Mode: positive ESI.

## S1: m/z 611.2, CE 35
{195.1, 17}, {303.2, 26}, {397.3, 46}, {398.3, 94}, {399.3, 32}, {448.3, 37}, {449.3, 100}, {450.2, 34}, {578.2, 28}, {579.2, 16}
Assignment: Tentative composition C27H31O16+. A better scan would help confirm this. Retention time: 1216 s.

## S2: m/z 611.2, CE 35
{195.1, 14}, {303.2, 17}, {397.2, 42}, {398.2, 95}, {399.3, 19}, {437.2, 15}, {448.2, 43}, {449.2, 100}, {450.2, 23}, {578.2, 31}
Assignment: Tentative composition C27H31O16+. A better scan would help confirm this. Retention time: 1214 s.

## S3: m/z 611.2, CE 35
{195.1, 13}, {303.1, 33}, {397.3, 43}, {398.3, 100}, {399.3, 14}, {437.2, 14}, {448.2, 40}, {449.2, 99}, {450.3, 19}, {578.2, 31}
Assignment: Tentative composition C27H31O16+. A better scan would help confirm this. Retention time: 1212 s.

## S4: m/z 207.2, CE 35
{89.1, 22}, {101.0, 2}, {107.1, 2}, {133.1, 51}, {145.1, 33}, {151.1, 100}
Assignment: Tentative composition C10H23O4+. A better scan would help confirm this. Retention time: 1512 s.

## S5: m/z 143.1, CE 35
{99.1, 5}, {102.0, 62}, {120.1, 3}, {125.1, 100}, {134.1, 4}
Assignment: Tentative composition C7H15N2O+. Retention time: 1532 s.

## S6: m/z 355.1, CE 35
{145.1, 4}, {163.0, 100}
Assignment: Ion formula C16H19O9+; adduct and structure open. A better scan would help confirm this. Retention time: 1074 s.

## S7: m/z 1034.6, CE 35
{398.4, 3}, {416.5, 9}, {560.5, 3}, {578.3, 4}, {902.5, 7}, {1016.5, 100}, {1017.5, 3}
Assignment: Tentative composition C50H84NO21+. Retention time: 1336 s.

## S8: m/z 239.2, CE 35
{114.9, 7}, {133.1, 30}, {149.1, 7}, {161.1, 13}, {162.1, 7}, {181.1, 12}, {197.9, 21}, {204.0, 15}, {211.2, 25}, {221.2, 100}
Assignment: Tentative composition C14H27N2O+. A better scan would help confirm this. Retention time: 1465 s.

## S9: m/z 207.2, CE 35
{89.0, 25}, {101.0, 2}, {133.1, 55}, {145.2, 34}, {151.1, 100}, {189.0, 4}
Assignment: Tentative composition C10H23O4+. A better scan would help confirm this. Retention time: 1545 s.

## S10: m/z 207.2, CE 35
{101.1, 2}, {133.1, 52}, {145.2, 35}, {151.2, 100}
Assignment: Tentative composition C10H23O4+. A better scan would help confirm this. Retention time: 1508 s.

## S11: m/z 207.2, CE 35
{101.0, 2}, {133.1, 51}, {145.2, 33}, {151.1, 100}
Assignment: Tentative composition C10H23O4+. A better scan would help confirm this. Retention time: 1505 s.

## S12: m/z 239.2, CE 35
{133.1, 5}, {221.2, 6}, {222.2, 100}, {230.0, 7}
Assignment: Tentative composition C14H27N2O+. A better scan would help confirm this. Retention time: 1458 s.

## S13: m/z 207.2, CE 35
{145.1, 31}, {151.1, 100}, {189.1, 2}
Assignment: Tentative composition C10H23O4+. A better scan would help confirm this. Retention time: 1520 s.

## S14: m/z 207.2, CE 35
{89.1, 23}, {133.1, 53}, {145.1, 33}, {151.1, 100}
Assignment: Tentative composition C10H23O4+. A better scan would help confirm this. Retention time: 1510 s.

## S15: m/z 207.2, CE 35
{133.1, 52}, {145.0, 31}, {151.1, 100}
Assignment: Tentative composition C10H23O4+. A better scan would help confirm this. Retention time: 1506 s.

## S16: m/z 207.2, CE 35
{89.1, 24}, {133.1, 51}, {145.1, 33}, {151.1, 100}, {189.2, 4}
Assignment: Tentative composition C10H23O4+. A better scan would help confirm this. Retention time: 1541 s.

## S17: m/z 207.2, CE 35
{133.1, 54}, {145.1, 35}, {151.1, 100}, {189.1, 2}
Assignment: Tentative composition C10H23O4+. A better scan would help confirm this. Retention time: 1514 s.

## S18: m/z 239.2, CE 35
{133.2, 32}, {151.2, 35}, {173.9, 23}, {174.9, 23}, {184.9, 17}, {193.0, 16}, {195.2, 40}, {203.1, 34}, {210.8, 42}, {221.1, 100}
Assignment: Tentative composition C14H27N2O+. A better scan would help confirm this. Retention time: 1459 s.

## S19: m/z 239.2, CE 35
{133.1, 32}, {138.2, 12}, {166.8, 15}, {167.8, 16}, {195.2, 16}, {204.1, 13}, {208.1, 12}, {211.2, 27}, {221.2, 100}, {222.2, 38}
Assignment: Tentative composition C14H27N2O+. A better scan would help confirm this. Retention time: 1467 s.

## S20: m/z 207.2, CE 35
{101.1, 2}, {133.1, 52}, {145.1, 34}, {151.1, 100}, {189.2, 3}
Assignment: Tentative composition C10H23O4+. A better scan would help confirm this. Retention time: 1518 s.

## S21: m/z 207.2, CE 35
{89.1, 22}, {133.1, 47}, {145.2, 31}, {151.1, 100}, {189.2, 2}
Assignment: Tentative composition C10H23O4+. A better scan would help confirm this. Retention time: 1522 s.

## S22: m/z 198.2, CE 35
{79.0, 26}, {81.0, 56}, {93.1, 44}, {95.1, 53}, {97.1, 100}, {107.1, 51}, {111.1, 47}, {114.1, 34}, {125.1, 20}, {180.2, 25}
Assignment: Tentative composition C12H24NO+. Retention time: 1467 s.

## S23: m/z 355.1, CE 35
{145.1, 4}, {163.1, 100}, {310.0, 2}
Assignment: Ion formula C16H19O9+; adduct and structure open. A better scan would help confirm this. Retention time: 1076 s.

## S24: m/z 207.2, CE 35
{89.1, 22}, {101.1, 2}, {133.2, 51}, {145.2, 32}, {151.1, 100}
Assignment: Tentative composition C10H23O4+. A better scan would help confirm this. Retention time: 1500 s.

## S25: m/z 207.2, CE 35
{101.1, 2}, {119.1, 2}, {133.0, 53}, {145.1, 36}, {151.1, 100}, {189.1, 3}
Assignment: Tentative composition C10H23O4+. A better scan would help confirm this. Retention time: 1536 s.

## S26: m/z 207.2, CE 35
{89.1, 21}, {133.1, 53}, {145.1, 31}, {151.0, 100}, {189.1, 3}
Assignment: Tentative composition C10H23O4+. A better scan would help confirm this. Retention time: 1538 s.

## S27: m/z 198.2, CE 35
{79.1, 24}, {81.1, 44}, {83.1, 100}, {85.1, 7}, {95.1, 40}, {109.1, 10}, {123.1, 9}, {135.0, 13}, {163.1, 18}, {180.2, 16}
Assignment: Tentative composition C12H24NO+. The call may need more than this one scan. Retention time: 1475 s.

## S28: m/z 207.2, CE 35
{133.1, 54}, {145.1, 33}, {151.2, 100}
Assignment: Tentative composition C10H23O4+. A better scan would help confirm this. Retention time: 1501 s.

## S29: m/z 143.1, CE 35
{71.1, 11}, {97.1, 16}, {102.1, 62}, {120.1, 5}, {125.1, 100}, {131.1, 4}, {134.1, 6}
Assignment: Tentative composition C7H15N2O+. Retention time: 1444 s.

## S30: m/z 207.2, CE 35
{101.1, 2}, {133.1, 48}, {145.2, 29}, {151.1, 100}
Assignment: Tentative composition C10H23O4+. A better scan would help confirm this. Retention time: 1516 s.

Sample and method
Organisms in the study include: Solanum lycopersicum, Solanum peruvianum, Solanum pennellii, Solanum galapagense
Instrument: LTQ-FT (Thermo Fisher Scientific)
Sample: organism: Solanum lycopersicum; cultivar: Furikoma; tissue: fruit
Data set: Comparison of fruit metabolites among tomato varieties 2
